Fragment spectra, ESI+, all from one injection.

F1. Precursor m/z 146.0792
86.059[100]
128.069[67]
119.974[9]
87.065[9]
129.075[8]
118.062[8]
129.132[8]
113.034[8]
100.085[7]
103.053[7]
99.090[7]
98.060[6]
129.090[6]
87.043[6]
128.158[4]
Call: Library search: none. Formula: undetermined. Mass differences fit H2O to 128.069, C2H4O2 to 86.059. Small ions: 87.043 C4H7O2+, 86.059 C4H8NO+. Observed at 0.5 min.

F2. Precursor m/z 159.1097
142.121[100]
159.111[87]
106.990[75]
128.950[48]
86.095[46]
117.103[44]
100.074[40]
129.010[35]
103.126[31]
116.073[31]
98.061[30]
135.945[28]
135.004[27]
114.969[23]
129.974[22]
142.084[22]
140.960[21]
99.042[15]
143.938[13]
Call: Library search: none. Formula: undetermined. Mass differences fit NH3 to 142.084. Observed at 0.5 min.

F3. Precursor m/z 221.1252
122.057[100] C5H9NNaO+ loss of C5H9NO
162.051[19] C7H9NNaO2+ loss of C3H9N
203.038[13]
164.030[12]
206.045[11]
155.050[10]
128.051[10]
208.028[10]
120.077[9] C6H11NNa+
205.197[9]
149.131[9]
123.063[8]
140.068[8] C5H11NNaO2+ loss of C5H7N
145.015[8]
117.031[7] C6H6NaO+
177.048[7]
221.127[6] C10H18N2NaO2+ (precursor)
Call: Composition C10H18N2NaO2+; not identified further. A better scan would help confirm this. Observed at 0.8 min.

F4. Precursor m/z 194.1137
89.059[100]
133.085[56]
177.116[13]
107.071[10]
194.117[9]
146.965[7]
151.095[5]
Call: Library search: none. Tentative formulas, best first: C6H16N3O4+ (64% of fragment height). Small ions: 89.059 C4H9O2+. Observed at 1.5 min.

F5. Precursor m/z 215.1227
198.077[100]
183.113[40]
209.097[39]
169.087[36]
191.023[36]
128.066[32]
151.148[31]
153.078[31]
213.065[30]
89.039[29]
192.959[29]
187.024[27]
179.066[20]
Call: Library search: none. Formula: undetermined. Observed at 1.6 min.

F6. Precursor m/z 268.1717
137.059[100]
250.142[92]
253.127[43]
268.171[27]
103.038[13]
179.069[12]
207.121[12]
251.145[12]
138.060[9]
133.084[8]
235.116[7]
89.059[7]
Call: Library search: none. Formula: undetermined. Observed at 2.1 min.

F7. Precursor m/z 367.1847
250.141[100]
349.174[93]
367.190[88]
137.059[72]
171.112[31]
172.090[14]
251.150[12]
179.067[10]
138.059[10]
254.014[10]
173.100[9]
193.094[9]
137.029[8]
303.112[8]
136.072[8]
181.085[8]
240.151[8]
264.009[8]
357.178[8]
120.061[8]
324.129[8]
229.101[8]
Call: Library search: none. Formula: undetermined. Mass differences fit H2O to 349.174. Observed at 2.7 min.

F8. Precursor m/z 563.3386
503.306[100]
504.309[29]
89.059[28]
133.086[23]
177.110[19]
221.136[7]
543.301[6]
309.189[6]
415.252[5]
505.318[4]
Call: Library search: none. Formula: undetermined. Small ions: 133.086 C6H13O3+, 89.059 C4H9O2+. Observed at 2.9 min.

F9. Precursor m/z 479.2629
461.252[100] C26H37O7+ loss of H2O
443.244[42] C26H35O6+ loss of 2 H2O
462.253[30]
401.230[23] C24H33O5+ loss of C2H6O3
383.222[23] C24H31O4+ loss of C2H8O4
425.228[16]
407.223[11] C26H31O4+ loss of H8O4
355.224[10] C23H31O3+
365.211[9] C24H29O3+
444.244[9]
402.234[8]
399.255[8]
341.209[8] C22H29O3+
253.159[7] C18H21O+
209.134[6]
137.093[6]
183.117[6] C14H15+
373.232[6]
243.136[6] C16H19O2+
284.169[6]
295.203[6]
177.088[5]
Call: Ion formula probably C26H39O8+. Observed at 3.6 min.
Possible structures for C26H38O8 [M+H]+ (probability): C=C1CC2C(C)(CCC(=O)O)C(C(C)(C)O)CCC2(C)C2C(=O)OC(C)(C(=O)OC)C(=O)C12C (21%); other (79%)

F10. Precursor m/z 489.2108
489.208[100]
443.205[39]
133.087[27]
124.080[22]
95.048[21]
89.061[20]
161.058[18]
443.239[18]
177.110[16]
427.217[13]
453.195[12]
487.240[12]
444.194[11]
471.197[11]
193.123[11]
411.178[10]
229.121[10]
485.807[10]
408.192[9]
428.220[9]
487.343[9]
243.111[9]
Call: Ion formula probably C26H33O9+. Observed at 4.2 min.

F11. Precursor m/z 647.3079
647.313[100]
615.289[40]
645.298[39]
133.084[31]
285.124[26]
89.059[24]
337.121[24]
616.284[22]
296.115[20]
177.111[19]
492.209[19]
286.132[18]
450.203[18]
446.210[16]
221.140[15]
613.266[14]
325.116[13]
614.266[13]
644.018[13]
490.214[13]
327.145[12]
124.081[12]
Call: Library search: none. Formula: undetermined. Small ions: 89.059 C4H9O2+. Observed at 4.2 min.

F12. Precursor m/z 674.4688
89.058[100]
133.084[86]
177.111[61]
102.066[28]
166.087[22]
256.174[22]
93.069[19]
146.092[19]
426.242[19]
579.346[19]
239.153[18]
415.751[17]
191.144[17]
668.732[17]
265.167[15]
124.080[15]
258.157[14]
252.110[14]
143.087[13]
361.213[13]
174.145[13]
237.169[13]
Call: Ion formula probably C32H68NO13+. The call may need more than this one scan. Observed at 4.5 min.

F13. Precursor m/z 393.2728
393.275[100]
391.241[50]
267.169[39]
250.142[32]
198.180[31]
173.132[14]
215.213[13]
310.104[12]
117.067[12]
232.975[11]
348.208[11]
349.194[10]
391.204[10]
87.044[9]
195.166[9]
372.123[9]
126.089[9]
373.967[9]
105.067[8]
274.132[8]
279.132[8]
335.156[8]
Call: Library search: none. Formula: undetermined. Small ions: 173.132 C13H17+, 87.044 C4H7O2+. Observed at 4.5 min.

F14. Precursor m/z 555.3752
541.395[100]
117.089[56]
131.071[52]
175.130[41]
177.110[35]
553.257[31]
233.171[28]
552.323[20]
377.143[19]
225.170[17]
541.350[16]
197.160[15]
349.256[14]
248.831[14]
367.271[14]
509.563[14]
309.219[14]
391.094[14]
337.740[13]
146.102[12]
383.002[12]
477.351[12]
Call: Ion formula probably C27H55O11+. A better scan would help confirm this. Much of the strong signal is not assigned to this ion. Observed at 4.8 min.

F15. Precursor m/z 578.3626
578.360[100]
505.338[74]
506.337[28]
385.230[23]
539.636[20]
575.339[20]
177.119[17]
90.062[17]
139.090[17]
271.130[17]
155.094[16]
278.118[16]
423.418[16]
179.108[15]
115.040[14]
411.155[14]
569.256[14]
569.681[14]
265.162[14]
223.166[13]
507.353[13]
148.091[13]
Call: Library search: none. Formula: undetermined. Observed at 4.8 min.

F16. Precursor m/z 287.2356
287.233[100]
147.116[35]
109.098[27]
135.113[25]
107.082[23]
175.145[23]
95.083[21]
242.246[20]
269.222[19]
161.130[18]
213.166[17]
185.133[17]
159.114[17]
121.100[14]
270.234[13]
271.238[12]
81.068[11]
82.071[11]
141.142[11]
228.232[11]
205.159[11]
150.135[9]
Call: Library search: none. Formula: undetermined. Small ions: 147.116 C11H15+. Observed at 4.8 min.

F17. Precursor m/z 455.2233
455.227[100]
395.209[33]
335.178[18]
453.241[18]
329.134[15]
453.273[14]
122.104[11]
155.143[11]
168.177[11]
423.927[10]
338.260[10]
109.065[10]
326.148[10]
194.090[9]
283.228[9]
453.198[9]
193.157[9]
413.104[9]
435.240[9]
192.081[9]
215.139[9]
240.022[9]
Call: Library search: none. Formula: undetermined. Small ions: 155.143 C10H19O+, 109.065 C7H9O+. Observed at 4.9 min.

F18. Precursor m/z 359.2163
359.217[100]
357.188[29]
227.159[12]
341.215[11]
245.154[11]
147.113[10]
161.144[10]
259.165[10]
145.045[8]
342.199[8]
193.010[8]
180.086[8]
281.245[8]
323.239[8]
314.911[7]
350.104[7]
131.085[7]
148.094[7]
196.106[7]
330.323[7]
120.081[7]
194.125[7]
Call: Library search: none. Formula: undetermined. Mass differences fit HCl to 323.239. Small ions: 131.085 C10H11+, 120.081 C8H10N+. Observed at 4.9 min.

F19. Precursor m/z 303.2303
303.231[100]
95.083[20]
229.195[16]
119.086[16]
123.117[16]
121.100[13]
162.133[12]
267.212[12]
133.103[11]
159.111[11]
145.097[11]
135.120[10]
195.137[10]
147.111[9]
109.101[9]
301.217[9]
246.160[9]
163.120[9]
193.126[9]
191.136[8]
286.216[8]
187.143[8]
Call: Ion formula probably C20H31O2+. Observed at 5.0 min.

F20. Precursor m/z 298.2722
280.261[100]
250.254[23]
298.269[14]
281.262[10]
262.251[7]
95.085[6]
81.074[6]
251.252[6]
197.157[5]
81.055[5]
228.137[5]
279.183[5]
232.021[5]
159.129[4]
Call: Ion formula probably C18H36NO2+. A better scan would help confirm this. Observed at 5.5 min.

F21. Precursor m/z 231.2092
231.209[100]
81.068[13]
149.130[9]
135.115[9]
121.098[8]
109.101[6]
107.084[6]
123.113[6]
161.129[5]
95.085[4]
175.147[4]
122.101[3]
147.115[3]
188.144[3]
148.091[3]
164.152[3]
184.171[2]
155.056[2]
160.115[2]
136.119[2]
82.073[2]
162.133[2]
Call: Composition C17H27+; not identified further. A better scan would help confirm this. Observed at 6.0 min.

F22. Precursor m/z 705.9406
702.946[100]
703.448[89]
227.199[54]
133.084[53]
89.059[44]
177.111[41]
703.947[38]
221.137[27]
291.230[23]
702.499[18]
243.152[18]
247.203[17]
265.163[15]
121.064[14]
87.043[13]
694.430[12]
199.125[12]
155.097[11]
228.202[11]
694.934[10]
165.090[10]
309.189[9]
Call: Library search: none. Formula: undetermined. Small ions: 89.059 C4H9O2+. Observed at 6.2 min.

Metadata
Species: Homo sapiens
Instrument: maXis
Study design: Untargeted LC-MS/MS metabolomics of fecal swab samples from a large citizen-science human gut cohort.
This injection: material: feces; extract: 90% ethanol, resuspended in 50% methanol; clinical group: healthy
Data set: AmericanGut3K dataset
